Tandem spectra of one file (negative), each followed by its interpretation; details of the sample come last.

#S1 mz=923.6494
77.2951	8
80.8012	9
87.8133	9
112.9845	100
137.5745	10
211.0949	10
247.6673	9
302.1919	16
The ion is C49H93N2NaO10P-. This ion alone may not settle the call. RT = 11.2 min

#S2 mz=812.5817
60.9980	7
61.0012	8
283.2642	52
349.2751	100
Best ion formula, uncertain: C45H83NO9P-. This ion alone may not settle the call. RT = 11.2 min.
Peak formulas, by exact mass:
  283.2642 C18H35O2-
  349.2751 C22H37O3-

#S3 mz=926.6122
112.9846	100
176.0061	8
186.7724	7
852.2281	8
Best ion formula, uncertain: C48H90NNaO12P-. This ion alone may not settle the call. RT = 11.2 min

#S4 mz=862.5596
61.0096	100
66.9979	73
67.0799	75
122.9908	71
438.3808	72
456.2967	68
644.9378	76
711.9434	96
Best ion formula, uncertain: C46H82NNaO10P-. This ion alone may not settle the call. Much of the strong signal is not assigned to this ion. The spectrum may be mixed. RT = 11.3 min

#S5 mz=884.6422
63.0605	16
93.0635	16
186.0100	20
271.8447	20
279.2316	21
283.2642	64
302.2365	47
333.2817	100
The ion is C49H91NO10P-. A better scan would help confirm this. RT = 11.3 min

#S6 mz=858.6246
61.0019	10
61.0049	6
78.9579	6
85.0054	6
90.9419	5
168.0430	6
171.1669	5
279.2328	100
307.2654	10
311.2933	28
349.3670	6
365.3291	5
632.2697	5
Best ion formula, uncertain: C47H89NO10P-. A better scan would help confirm this. RT = 11.3 min

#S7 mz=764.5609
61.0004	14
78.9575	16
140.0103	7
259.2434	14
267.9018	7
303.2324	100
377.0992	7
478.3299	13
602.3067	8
Best ion formula, uncertain: C44H79NO7P-. A better scan would help confirm this. RT = 11.3 min

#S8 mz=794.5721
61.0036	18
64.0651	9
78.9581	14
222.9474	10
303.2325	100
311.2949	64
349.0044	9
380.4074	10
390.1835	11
The ion is C45H81NO8P-. A better scan would help confirm this. RT = 11.3 min

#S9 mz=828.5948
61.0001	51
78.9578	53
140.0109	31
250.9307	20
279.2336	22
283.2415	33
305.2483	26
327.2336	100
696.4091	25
Best ion formula, uncertain: C49H83NO7P-. A better scan would help confirm this. RT = 11.3 min

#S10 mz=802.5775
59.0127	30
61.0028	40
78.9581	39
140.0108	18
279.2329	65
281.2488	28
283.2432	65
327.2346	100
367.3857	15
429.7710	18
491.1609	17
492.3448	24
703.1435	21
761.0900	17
A weak lead: PE O-42:7, C47H82NO7P, [M-H]-. RT = 11.3 min

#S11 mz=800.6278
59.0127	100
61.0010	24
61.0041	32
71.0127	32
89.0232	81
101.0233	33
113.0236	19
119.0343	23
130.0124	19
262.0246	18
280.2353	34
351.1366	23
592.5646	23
The ion is C45H86NO10-. This ion alone may not settle the call. RT = 11.3 min

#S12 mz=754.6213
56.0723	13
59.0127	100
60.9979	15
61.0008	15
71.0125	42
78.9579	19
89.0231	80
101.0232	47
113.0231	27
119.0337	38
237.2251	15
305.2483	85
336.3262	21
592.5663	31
The ion is C44H84NO8-. RT = 11.3 min

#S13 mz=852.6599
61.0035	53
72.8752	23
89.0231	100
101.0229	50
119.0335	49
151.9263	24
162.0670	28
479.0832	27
Best ion formula, uncertain: C49H90NO10-. This ion alone may not settle the call. RT = 11.4 min

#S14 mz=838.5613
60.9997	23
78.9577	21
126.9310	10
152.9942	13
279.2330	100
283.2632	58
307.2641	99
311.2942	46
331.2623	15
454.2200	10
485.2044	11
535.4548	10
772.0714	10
Best ion formula, uncertain: C44H82NNaO10P-. This ion alone may not settle the call. RT = 11.4 min.
Peak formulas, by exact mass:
  152.9942 CH7NaO5P-
  279.2330 C18H31O2-
  307.2641 C18H36NaO2-
  331.2623 C20H36NaO2-

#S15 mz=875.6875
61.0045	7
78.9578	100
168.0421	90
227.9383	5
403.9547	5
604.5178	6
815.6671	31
Best ion formula, uncertain: C48H96N2O9P-. RT = 11.4 min

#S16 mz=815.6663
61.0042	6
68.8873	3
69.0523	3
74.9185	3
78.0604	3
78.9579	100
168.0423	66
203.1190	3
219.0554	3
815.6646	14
Best ion formula, uncertain: C46H92N2O7P-. This ion alone may not settle the call. RT = 11.4 min

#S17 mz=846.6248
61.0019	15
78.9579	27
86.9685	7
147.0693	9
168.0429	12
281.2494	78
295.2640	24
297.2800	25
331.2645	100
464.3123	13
The ion is C46H89NO10P-. A better scan would help confirm this. The spectrum may be mixed. RT = 11.4 min.
Peak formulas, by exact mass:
  168.0429 C4H11NO4P-
  281.2494 C18H33O2-
  297.2800 C19H37O2-
  331.2645 C22H35O2-

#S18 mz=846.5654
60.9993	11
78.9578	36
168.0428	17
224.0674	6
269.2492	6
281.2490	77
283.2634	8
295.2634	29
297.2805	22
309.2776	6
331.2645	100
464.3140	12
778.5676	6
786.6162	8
Likely the lipid PE O-40:5 (C45H82NO7P, [M-H+HCOONa]-). This ion alone may not settle the call. The spectrum may be mixed. RT = 11.4 min.
Peak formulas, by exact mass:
  224.0674 C5H16NNaO5P-
  269.2492 C17H33O2-
  281.2490 C18H33O2-
  295.2634 C17H36NaO2-
  297.2805 C19H37O2-
  309.2776 C18H38NaO2-
  331.2645 C22H35O2-
  464.3140 C21H48NNaO6P-

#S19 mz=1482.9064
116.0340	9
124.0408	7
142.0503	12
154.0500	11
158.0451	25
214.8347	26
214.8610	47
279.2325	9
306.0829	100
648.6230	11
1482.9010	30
Best ion formula, uncertain: C73H132N3O27-. A better scan would help confirm this. RT = 11.4 min

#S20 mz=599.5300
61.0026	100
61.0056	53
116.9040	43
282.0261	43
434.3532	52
The ion is C36H72ClN2O2-. This ion alone may not settle the call. Much of the strong signal is not assigned to this ion. RT = 11.4 min

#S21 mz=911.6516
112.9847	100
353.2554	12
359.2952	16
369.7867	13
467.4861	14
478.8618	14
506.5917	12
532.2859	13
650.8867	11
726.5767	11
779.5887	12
Best ion formula, uncertain: C48H93N2NaO10P-. This ion alone may not settle the call. RT = 11.4 min

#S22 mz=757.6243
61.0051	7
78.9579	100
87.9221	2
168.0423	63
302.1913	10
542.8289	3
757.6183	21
Best ion formula, uncertain: C43H86N2O6P-. This ion alone may not settle the call. RT = 11.5 min

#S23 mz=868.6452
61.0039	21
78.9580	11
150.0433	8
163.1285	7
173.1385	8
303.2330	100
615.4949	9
Best ion formula, uncertain: C49H91NO9P-. RT = 11.5 min.
Peak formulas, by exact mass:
  303.2330 C20H31O2-
  615.4949 C39H68O3P-

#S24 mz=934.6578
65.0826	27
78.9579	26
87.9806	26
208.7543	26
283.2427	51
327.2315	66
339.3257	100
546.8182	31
Best ion formula, uncertain: C53H93NO10P-. A better scan would help confirm this. RT = 11.5 min

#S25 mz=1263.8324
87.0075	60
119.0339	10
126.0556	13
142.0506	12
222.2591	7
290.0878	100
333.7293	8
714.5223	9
Best ion formula, uncertain: C65H119N2O21-. A better scan would help confirm this. RT = 11.5 min

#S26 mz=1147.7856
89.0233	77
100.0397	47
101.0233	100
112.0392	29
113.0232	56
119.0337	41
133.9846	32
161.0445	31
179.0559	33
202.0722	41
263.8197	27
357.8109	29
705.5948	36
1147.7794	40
Best ion formula, uncertain: C60H111N2O18-. A better scan would help confirm this. RT = 11.5 min

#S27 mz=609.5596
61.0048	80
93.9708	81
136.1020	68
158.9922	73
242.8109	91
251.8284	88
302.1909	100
Best ion formula, uncertain: C37H73N2O4-. This ion alone may not settle the call. RT = 11.5 min

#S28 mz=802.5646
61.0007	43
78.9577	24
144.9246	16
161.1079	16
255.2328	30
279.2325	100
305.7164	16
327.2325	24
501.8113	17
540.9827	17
The ion is C43H81NO10P-. A better scan would help confirm this. RT = 11.5 min

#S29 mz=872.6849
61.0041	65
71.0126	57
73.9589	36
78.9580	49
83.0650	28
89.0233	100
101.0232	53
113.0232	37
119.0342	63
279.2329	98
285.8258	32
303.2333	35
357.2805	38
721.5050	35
Best ion formula, uncertain: C49H94NO11-. RT = 11.6 min

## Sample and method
Organism or sample type: Mus musculus
Mass spectrometer: Thermo Q Exactive HF-X Orbitrap
Study design: Mice carrying the p53 K316P mutation, which shifts p53 toward the cytoplasm, show higher liver lipid levels. Liver lipidomics compared four wild type and four K316P mutant mice to probe the mechanism.
Method: reversed phase C18 lipidomics, positive/negative switching
Strain: C57BL/6J
Genotype: wild type
Extract: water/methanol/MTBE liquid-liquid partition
Material: liver
Data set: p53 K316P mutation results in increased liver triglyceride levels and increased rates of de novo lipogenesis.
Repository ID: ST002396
